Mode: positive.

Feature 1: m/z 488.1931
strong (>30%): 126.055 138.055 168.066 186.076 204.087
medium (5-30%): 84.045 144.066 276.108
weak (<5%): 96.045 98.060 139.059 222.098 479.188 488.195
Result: Candidate ion formulas, none certain: C25H30NO9+ (89% of fragment height); C26H34NO4S2+ (95% of fragment height). Under C25H30NO9+: fragments: 276.108 C11H18NO7+, 204.087 C8H14NO5+, 186.076 C8H12NO4+, 168.066 C8H10NO3+. tR 1.2 min.

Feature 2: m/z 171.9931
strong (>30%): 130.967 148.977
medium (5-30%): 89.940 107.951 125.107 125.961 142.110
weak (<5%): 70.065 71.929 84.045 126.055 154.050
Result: Reads as inorganic or metal-containing ion. Confidence 0.80. tR 1.3 min.

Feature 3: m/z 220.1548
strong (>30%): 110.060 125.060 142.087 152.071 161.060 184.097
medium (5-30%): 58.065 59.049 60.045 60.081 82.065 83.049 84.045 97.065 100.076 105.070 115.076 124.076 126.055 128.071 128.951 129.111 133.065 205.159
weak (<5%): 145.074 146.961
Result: C10H22NO4+; most likely C10H21NO4 as [M+H]+. No structure assigned. Confidence 0.77. tR 1.4 min.
Peak assignments: m/z 58.065 C3H8N+ (loss of C7H14O4) | m/z 59.049 C3H7O+ (loss of C7H15NO3) | m/z 60.045 C2H6NO+ (loss of C8H16O3) | m/z 60.081 C3H10N+ (loss of C7H12O4) | m/z 82.065 C5H8N+ (loss of C5H14O4) | m/z 83.049 C5H7O+ (loss of C5H15NO3) | m/z 84.045 C4H6NO+ (loss of C6H16O3) | m/z 97.065 C6H9O+ (loss of C4H13NO3) | m/z 100.076 C5H10NO+ (loss of C5H12O3) | m/z 105.070 C8H9+ (loss of C2H13NO4) | m/z 110.060 C6H8NO+ (loss of C4H14O3) | m/z 115.076 C6H11O2+ (loss of C4H11NO2) | m/z 124.076 C7H10NO+ (loss of C3H12O3) | m/z 125.060 C7H9O2+ (loss of C3H13NO2) | m/z 142.087 C7H12NO2+ (loss of C3H10O2)

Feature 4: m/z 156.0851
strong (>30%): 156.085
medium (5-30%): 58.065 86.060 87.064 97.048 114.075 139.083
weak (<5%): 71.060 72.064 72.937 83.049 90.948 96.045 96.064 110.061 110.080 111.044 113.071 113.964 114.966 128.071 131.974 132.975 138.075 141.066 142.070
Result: Composition C7H11N2O2+; not identified further. The selected precursor is its M+1 isotope peak. tR 1.4 min.

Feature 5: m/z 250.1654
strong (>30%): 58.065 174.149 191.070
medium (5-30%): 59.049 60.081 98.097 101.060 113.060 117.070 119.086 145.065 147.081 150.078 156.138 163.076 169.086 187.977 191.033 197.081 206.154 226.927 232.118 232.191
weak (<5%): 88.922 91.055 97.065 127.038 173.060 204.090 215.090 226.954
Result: Composition C11H24NO5+; not identified further. A better scan would help confirm this. tR 2.2 min.

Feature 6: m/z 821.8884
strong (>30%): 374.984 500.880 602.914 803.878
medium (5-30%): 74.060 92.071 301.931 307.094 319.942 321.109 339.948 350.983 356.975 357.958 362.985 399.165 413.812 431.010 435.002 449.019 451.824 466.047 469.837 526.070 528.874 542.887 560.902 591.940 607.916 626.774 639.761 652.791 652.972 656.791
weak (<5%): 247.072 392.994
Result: Composition C32H24Br3KN3O6+; not identified further. tR 2.2 min.

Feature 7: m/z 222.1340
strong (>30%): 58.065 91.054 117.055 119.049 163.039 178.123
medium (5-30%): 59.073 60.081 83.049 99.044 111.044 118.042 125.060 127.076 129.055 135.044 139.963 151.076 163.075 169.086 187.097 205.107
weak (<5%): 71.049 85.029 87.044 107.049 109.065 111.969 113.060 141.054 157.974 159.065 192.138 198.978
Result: Composition C9H20NO5+; not identified further. A better scan would help confirm this. Confidence 0.97. tR 2.2 min.
Peak assignments: m/z 83.049 C5H7O+ (loss of C4H13NO4) | m/z 91.054 C7H7+ (loss of C2H13NO5) | m/z 99.044 C5H7O2+ (loss of C4H13NO3) | m/z 111.044 C6H7O2+ (loss of C3H13NO3) | m/z 117.055 C5H9O3+ (loss of C4H11NO2) | m/z 119.049 C8H7O+ (loss of CH13NO4) | m/z 125.060 C7H9O2+ (loss of C2H11NO3) | m/z 127.076 C7H11O2+ (loss of C2H9NO3) | m/z 129.055 C6H9O3+ (loss of C3H11NO2) | m/z 151.076 C9H11O2+ (loss of H9NO3) | m/z 159.065 C7H11O4+ (loss of C2H9NO) | m/z 169.086 C9H13O3+ (loss of 2 H2O + NH3) | m/z 187.097 C9H15O4+ (loss of H2O + NH3) | m/z 205.107 C9H17O5+ (loss of NH3)

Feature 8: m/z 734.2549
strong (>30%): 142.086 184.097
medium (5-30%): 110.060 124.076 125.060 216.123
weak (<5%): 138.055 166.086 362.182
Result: Candidate ion formulas, none certain: C24H48NO24+ (93% of fragment height). Small ions: 110.060 C6H8NO+. tR 2.7 min.

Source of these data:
Organism listed for the study: Cyanobacteria
MS platform: Q Exactive
Study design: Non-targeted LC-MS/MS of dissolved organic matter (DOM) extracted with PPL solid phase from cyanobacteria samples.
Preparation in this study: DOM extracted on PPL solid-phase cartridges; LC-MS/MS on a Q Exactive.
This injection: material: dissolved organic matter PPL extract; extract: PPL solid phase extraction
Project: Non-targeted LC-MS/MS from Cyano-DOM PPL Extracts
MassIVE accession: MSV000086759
